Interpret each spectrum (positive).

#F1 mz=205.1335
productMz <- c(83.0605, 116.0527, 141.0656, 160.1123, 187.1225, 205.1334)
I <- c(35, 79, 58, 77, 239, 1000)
label <- c("C4H7N2+", NA, NA, "C11H14N+ (loss of CH3NO)", "C12H15N2+ (loss of H2O)", "C12H17N2O+ (precursor)")
ID: Likely formula C12H16N2O ([M+H]+, ion C12H17N2O+). tR 3.7 min.
Chance of each structure for C12H16N2O [M+H]+: OC1CCC2=C(C1)N1CC=CC1=CCN2 0.12; 2-[(1-hydroxy-1-phenylpropan-2-yl)-methylamino]acetonitrile, CC(C(O)c1ccccc1)N(C)CC#N 0.04; other 0.84

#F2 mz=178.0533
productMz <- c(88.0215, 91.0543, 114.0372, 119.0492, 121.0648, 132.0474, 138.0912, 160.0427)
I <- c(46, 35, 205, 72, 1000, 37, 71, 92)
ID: Composition C6H12NO3S+; not identified further. Another ion of the same compound would help confirm this. Much of the strong signal is not assigned to this ion. tR 3.8 min.

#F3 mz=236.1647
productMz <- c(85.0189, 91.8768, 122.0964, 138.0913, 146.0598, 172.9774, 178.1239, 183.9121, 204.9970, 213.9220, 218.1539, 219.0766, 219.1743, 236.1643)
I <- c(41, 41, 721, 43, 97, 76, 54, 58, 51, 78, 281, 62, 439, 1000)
label <- c(NA, NA, "C8H12N+", "C8H12NO+ (loss of C6H10O)", NA, NA, NA, NA, NA, NA, "C14H20NO+ (loss of H2O)", NA, NA, "C14H22NO2+ (precursor)")
ID: Likely formula C14H21NO2 ([M+H]+, ion C14H22NO2+). tR 3.8 min.

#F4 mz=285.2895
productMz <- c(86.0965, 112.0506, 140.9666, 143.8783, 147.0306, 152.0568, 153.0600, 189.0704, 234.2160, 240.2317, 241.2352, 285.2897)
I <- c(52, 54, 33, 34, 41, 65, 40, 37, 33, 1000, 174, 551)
label <- c("C5H12N+", NA, NA, NA, NA, NA, NA, NA, NA, "C15H30NO+ (loss of C2H7N)", NA, "C17H37N2O+ (precursor)")
ID: Likely formula C17H36N2O ([M+H]+, ion C17H37N2O+). This scan alone may not settle the call. tR 3.8 min.
Chance of each structure for C17H36N2O [M+H]+: N-[2-(dimethylamino)ethyl]tridecanamide, CCCCCCCCCCCCC(=O)NCCN(C)C 0.33; N-[3-(Dimethylamino)propyl]dodecanamide, CCCCCCCCCCCC(=O)NCCCN(C)C 0.15; N-[3-(ethylamino)propyl]dodecanamide, CCCCCCCCCCCC(=O)NCCCNCC 0.06; other 0.46

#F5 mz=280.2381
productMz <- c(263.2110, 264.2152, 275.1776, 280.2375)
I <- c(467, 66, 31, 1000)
label <- c("C16H27N2O+ (loss of NH3)", NA, NA, "C16H30N3O+ (precursor)")
ID: Likely formula C16H29N3O ([M+H]+, ion C16H30N3O+). tR 3.9 min.

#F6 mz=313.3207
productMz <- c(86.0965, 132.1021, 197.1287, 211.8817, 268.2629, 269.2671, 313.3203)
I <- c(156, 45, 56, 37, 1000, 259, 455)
label <- c("C5H12N+", NA, NA, NA, "C17H34NO+ (loss of C2H7N)", NA, "C19H41N2O+ (precursor)")
ID: Composition C19H41N2O+; not identified further. This scan alone may not settle the call. tR 3.9 min.
Chance of each structure for C19H40N2O [M+H]+: N-[2-(dimethylamino)ethyl]pentadecanamide, CCCCCCCCCCCCCCC(=O)NCCN(C)C 0.19; N-[3-(dimethylamino)propyl]tetradecanamide, CCCCCCCCCCCCCC(=O)NCCCN(C)C 0.08; N-[2-(dimethylamino)ethyl]-N-methyltetradecanamide, CCCCCCCCCCCCCC(=O)N(C)CCN(C)C 0.08; N-[3-(dimethylamino)propyl]-2-hexyloctanamide, CCCCCCC(CCCCCC)C(=O)NCCCN(C)C 0.03; other 0.62

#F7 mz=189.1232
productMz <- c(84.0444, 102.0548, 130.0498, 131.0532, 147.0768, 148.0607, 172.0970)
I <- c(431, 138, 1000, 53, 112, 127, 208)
label <- c("C4H6NO+", "C4H8NO2+ (loss of C4H9NO)", "C5H8NO3+ (loss of C3H9N)", NA, "C5H11N2O3+ (loss of C3H6)", NA, "C8H14NO3+ (loss of NH3)")
ID: Likely formula C8H16N2O3 ([M+H]+, ion C8H17N2O3+). Likely class: Carboxylic acids and derivatives. tR 3.9 min.
Chance of each structure for C8H16N2O3 [M+H]+: propan-2-yl (2S)-2,5-diamino-5-oxopentanoate, CC(C)OC(=O)C(N)CCC(N)=O 0.17; other 0.83

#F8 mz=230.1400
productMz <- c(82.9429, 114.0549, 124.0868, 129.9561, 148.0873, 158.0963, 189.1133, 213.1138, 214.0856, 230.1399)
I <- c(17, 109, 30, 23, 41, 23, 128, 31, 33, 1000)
label <- c(NA, NA, "C6H10N3+", NA, "C8H10N3+ (loss of C4H6N2)", NA, "C10H13N4+ (loss of C2H3N)", "C12H13N4+ (loss of NH3)", NA, "C12H16N5+ (precursor)")
ID: Ion formula probably C12H16N5+. tR 4.0 min.

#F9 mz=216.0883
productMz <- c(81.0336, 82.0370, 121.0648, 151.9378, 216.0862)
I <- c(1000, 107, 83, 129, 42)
label <- c("C5H5O+", NA, NA, NA, "C10H10N5O+ (precursor)")
ID: Likely kinetin, c1coc(CNc2[nH]cnc3ncnc2-3)c1 or a close isomer (C10H9N5O, [M+H]+). Likely class: Imidazopyrimidines. tR 4.0 min.
Chance of each structure for C10H9N5O [M+H]+: kinetin, c1coc(CNc2[nH]cnc3ncnc2-3)c1 0.37; N-(furan-2-ylmethyl)-1H-pyrazolo[5,4-d]pyrimidin-4-amine, c1coc(CN=c2ncnc3[nH][nH]cc2-3)c1 0.04; 3-(furan-2-ylmethyl)-7H-purin-6-imine, N=c1ncn(Cc2ccco2)c2nc[nH]c12 0.04; other 0.55

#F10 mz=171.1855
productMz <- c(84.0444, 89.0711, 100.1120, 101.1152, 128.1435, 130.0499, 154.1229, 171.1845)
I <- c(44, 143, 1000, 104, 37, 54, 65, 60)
label <- c(NA, NA, "C6H14N+ (loss of C4H9N)", NA, NA, NA, NA, "C10H23N2+ (precursor)")
ID: Likely formula C10H22N2 ([M+H]+, ion C10H23N2+). tR 4.0 min.

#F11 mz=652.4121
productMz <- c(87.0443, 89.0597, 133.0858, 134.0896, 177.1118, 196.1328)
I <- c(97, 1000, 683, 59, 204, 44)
label <- c("C4H7O2+", "C4H9O2+ (piece *CCOCCO)", "C6H13O3+ (piece *CCOCCOCCO)", NA, "C8H17O4+ (piece *CCOCCOCCOCCO)", "C11H18NO2+")
ID: [M+NH4]+ of C28H58O15, probably HO-PEG14-OH, OCCOCCOCCOCCOCCOCCOCCOCCOCCOCCOCCOCCOCCOCCO. Likely class: Organooxygen compounds. tR 4.0 min.
Chance of each structure for C28H58O15 [M+NH4]+: HO-PEG14-OH, OCCOCCOCCOCCOCCOCCOCCOCCOCCOCCOCCOCCOCCOCCO 0.86; other 0.14

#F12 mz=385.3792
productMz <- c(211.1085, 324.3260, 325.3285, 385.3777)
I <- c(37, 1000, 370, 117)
label <- c(NA, "C21H42NO+ (loss of C2H7NO)", NA, "C23H49N2O2+ (precursor)")
ID: Ion formula probably C23H49N2O2+. tR 4.0 min.
Chance of each structure for C23H48N2O2 [M+H]+: N,N-dimethyl-3-(octadecanoylamino)propan-1-amine oxide, CCCCCCCCCCCCCCCCCC(=O)NCCC[N+](C)(C)[O-] 0.06; CC(C)CCCCCCCCCCCCCCC(=O)NCCC[N+](C)(C)[O-] 0.06; N-[3-(2-hydroxyethylamino)propyl]octadecanamide, CCCCCCCCCCCCCCCCCC(=O)NCCCNCCO 0.05; N-[2-(2-hydroxyethylamino)ethyl]nonadecanamide, CCCCCCCCCCCCCCCCCCC(=O)NCCNCCO 0.04; other 0.79

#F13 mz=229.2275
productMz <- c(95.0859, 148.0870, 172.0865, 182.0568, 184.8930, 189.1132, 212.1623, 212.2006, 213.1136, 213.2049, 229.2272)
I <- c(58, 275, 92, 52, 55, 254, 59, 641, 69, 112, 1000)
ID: Likely formula C13H28N2O ([M+H]+, ion C13H29N2O+). tR 4.0 min.

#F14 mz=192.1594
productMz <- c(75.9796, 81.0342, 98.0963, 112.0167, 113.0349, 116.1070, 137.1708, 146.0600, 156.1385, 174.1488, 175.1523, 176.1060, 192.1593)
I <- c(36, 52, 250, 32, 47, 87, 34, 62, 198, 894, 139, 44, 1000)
label <- c(NA, "C5H5O+", "C6H12N+ (loss of C3H10O3)", NA, NA, "C6H14NO+ (loss of C3H8O2)", NA, NA, "C9H18NO+ (loss of 2 H2O)", "C9H20NO2+ (loss of H2O)", NA, NA, "C9H22NO3+ (precursor)")
ID: [M+H]+ of C9H21NO3, probably Triisopropanolamine, CC(O)CN(CC(C)O)CC(C)O. Likely class: Organonitrogen compounds. tR 4.0 min.
Chance of each structure for C9H21NO3 [M+H]+: Triisopropanolamine, CC(O)CN(CC(C)O)CC(C)O 0.84; other 0.16

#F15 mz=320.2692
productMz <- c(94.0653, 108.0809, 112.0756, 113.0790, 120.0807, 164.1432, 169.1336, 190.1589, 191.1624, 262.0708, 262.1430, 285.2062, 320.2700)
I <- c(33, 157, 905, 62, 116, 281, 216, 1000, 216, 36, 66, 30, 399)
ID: Ranked ion formulas (unconfirmed): C19H34N3O+, score 0.56. If right, neutral C19H33N3O, [M+H]+. Assuming C19H34N3O+: fragment formulas: 190.1589 C13H20N+, 169.1336 C9H17N2O+, 164.1432 C11H18N+, 120.0807 C8H10N+, 112.0756 C6H10NO+, 108.0809 C7H10N+. tR 4.1 min.

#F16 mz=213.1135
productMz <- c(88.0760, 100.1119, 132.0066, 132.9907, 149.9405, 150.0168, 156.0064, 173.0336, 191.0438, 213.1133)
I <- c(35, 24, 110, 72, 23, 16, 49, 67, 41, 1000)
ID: Likely inorganic or metal-containing ion. This scan alone may not settle the call. tR 4.1 min.

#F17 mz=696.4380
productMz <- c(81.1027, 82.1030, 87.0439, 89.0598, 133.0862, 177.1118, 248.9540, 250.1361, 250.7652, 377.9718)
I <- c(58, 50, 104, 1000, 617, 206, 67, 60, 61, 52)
label <- c(NA, NA, "C4H7O2+", "C4H9O2+ (piece *CCOCCO)", "C6H13O3+ (piece *CCOCCOCCO)", "C8H17O4+ (piece *CCOCCOCCOCCO)", NA, NA, NA, NA)
ID: [M+NH4]+ of C30H62O16, probably HO-PEG15-OH, OCCOCCOCCOCCOCCOCCOCCOCCOCCOCCOCCOCCOCCOCCOCCO. Likely class: Organooxygen compounds. tR 4.1 min.
Chance of each structure for C30H62O16 [M+NH4]+: HO-PEG15-OH, OCCOCCOCCOCCOCCOCCOCCOCCOCCOCCOCCOCCOCCOCCOCCO 0.87; other 0.13

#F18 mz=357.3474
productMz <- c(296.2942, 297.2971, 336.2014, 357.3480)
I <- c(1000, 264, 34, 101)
label <- c("C19H38NO+ (loss of C2H7NO)", NA, NA, "C21H45N2O2+ (precursor)")
ID: Likely formula C21H44N2O2 ([M+H]+, ion C21H45N2O2+). tR 4.1 min.
Chance of each structure for C21H44N2O2 [M+H]+: 3-(hexadecanoylamino)-N,N-dimethylpropan-1-amine oxide, CCCCCCCCCCCCCCCC(=O)NCCC[N+](C)(C)[O-] 0.30; N-[2-(2-hydroxyethylamino)ethyl]heptadecanamide, CCCCCCCCCCCCCCCCC(=O)NCCNCCO 0.12; N-[3-(2-hydroxyethylamino)propyl]hexadecanamide, CCCCCCCCCCCCCCCC(=O)NCCCNCCO 0.12; other 0.46

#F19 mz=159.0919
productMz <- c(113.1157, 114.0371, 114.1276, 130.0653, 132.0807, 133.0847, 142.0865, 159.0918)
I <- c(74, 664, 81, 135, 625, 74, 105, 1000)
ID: Likely formula C10H10N2 ([M+H]+, ion C10H11N2+). tR 4.2 min.

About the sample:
Organism or sample type: Homo sapiens
Instrument: Q Exactive
Study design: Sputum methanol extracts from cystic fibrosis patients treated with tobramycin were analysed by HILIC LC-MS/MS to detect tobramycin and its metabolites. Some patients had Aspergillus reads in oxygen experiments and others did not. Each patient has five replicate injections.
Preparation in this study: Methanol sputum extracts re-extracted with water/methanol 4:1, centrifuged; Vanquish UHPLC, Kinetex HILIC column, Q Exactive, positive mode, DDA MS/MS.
Method: HILIC positive DDA Q Exactive
Clinical group: cystic fibrosis
Aspergillus reads: absent
Extract: methanol, then water/methanol 4:1
Treatment: tobramycin
Material: sputum
Data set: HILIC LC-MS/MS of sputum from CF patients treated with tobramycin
Keywords: Cystic fibrosis, HILIC, Sputum
